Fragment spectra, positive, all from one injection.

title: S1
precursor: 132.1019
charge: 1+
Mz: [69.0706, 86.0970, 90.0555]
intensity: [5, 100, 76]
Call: Fragment formulas: 90.0555 C3H8NO2+, 86.0970 C5H12N+, 69.0706 C5H9+. [M+H]+ of C6H13NO2; a weak lead is Leucine, CC(C)CC(N)C(=O)O or something close to it. Likely class: Carboxylic acids and derivatives. Confidence 0.55. RT 18 s.
Structure candidates for C6H13NO2 [M+H]+, most likely first: 0.55 Leucine, CC(C)CC(N)C(=O)O | 0.06 Isoleucine, CCC(C)C(N)C(=O)O | 0.39 something else

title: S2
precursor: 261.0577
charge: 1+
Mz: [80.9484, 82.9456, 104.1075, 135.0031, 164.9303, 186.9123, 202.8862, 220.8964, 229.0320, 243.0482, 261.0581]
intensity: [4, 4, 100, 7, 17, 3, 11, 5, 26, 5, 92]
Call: Ion formula probably C8H14NaO8+. This scan alone may not settle the call. RT 18 s.

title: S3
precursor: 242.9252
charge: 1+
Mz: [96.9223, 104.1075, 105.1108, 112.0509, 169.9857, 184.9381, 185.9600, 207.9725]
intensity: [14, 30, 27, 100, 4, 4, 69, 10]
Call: Likely inorganic or metal-containing ion. This scan alone may not settle the call. Confidence 0.78. RT 19 s.

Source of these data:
Species: Mus musculus
Mass spectrometer: Q Exactive Plus
Study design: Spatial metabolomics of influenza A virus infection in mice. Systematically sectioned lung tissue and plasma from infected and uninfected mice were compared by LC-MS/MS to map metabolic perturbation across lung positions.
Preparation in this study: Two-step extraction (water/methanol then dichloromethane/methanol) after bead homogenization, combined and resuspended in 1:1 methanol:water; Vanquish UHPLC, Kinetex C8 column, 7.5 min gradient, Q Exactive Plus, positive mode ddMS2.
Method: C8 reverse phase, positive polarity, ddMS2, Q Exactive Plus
Latitude and longitude as deposited: 35.19 N, 97.44 W
Material: lung tissue
Extract: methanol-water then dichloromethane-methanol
Treatment: uninfected control
Health: healthy
Dataset: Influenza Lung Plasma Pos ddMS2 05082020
